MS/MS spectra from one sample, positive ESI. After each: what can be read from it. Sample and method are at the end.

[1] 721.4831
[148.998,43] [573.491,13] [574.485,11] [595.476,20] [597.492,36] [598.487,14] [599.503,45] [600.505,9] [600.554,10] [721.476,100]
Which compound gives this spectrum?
Best ion formula, uncertain: C39H71NaO8P+. This ion alone may not settle the call. Elutes at 733 s.

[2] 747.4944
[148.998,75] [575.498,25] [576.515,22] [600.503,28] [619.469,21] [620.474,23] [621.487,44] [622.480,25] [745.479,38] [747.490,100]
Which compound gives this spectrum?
Tentatively the lipid PA 38:4 (C41H73O8P, [M+Na]+). This ion alone may not settle the call. Elutes at 733 s.
Peaks:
- 148.998 C2H7NaO4P+
- 747.490 C41H73NaO8P+ (precursor)

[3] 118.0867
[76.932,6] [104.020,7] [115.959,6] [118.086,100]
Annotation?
Composition C5H12NO2+; not identified further. Elutes at 734 s.

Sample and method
Source: Citrus sinensis
MS platform: maXis 4G
Study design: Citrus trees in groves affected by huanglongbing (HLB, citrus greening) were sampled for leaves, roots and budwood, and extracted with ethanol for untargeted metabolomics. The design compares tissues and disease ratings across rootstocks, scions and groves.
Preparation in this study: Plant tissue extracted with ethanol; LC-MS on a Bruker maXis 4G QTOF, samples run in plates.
Run details: material: Roots; hlb disease rating: 1.5; genotype: rootstock: Swingle; health: Survivor; strain: Hamlin
Dataset: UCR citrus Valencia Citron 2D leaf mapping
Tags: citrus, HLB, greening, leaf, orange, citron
